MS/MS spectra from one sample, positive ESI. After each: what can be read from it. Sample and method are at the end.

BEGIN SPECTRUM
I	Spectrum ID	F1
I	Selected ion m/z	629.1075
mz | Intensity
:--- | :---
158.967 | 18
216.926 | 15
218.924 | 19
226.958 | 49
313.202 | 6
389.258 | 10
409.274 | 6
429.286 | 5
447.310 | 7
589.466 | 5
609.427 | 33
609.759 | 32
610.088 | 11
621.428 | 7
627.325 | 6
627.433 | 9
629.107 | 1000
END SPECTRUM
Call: Likely inorganic or metal-containing ion. (p = 0.80). tR 10.6 min.

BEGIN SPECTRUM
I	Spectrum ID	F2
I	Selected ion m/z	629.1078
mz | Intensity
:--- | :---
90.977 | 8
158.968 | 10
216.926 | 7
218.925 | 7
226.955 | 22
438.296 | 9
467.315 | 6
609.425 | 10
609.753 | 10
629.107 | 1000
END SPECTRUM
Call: Likely inorganic or metal-containing ion. (p = 0.80). tR 10.6 min.

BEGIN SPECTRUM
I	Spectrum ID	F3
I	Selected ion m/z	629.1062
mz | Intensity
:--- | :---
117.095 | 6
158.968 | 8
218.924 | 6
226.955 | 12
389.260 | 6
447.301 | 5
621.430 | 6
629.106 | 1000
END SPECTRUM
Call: Likely inorganic or metal-containing ion. A better scan would help confirm this. (p = 0.77). tR 10.7 min.

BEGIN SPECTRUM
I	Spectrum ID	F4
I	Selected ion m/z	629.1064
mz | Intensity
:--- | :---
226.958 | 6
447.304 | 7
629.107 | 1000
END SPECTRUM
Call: Likely inorganic or metal-containing ion. A better scan would help confirm this. (p = 0.76). tR 10.8 min.

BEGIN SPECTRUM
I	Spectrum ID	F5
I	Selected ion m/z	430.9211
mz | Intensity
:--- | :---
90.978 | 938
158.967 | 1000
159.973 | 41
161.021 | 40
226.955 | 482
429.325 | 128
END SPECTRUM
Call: Likely inorganic or metal-containing ion. A better scan would help confirm this. (p = 0.64). tR 10.8 min.

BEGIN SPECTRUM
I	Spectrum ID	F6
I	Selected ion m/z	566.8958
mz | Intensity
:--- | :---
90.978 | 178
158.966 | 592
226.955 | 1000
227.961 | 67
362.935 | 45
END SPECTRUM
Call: Likely inorganic or metal-containing ion. (p = 0.80). tR 11.0 min.

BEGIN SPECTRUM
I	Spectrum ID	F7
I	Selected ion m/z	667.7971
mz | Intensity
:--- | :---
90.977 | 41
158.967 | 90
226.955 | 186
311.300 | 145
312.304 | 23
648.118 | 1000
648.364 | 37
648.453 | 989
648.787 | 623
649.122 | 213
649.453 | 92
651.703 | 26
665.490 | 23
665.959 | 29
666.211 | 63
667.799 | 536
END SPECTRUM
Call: Likely inorganic or metal-containing ion. A better scan would help confirm this. (p = 0.75). tR 11.1 min.

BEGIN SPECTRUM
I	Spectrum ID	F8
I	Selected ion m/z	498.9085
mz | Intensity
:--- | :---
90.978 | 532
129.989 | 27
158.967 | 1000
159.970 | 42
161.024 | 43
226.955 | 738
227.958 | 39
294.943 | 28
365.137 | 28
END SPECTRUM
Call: Likely inorganic or metal-containing ion. (p = 0.80). tR 11.1 min.

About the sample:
Source: Homo sapiens
Instrument: impact
Method: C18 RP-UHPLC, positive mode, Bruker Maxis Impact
Material: Urine
Dataset: SEED - Disease-associated microbial species, for disease diagnosis and preventionof Type I diabetes
Tags: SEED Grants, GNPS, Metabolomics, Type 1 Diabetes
